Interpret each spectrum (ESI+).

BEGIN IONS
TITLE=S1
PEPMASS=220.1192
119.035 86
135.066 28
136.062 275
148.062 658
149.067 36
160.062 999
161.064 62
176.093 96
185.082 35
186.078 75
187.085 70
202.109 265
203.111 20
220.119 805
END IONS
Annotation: Mass differences fit H2O to 202.109. [M+H]+ of C10H13N5O, probably Zeatin, CC(=CCNc1nc[nH]c2ncnc1-2)CO. Likely class: Imidazopyrimidines. (p = 0.71). It comes off at 0.3 min.
Possible structures for C10H13N5O [M+H]+ (probability): 71% Zeatin, CC(=CCNc1nc[nH]c2ncnc1-2)CO; 3% CC1(C)OC1CNc1ncnc2nc[nH]c12 (in silico); 26% something else

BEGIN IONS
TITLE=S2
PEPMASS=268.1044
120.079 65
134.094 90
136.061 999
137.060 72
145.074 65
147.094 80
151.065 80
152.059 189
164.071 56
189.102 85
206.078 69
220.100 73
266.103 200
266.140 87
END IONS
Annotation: Mass differences fit C5H8O4 to 136.061. Likely formula C10H13N5O4 ([M+H]+, ion C10H14N5O4+). (p = 0.75). It comes off at 0.4 min.
Possible structures for C10H13N5O4 [M+H]+ (probability): 18% Adenosine, Nc1ncnc2c1ncn2C1OC(CO)C(O)C1O; 8% 2-(hydroxymethyl)-5-(2-imino-1H-purin-9-yl)oxolane-3,4-diol, N=c1nc2c(c[nH]1)ncn2C1OC(CO)C(O)C1O; 74% something else

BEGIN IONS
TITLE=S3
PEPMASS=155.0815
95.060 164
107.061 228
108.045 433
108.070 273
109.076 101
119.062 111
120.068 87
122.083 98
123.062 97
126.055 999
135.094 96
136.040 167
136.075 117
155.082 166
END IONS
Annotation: Mass differences fit C2H4O2 to 95.060. Ion formula probably C7H11N2O2+. Another ion of the same compound would help confirm this. (p = 0.77). It comes off at 0.4 min.

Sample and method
Source: Coffea arabica
MS platform: maXis
Method: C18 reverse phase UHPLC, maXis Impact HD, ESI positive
Latitude and longitude as deposited: 32.87 N, 117.23 W
Coffee form: ground
Extract: ethanol-water (9:1)
Material: brewed liquid coffee
Dataset: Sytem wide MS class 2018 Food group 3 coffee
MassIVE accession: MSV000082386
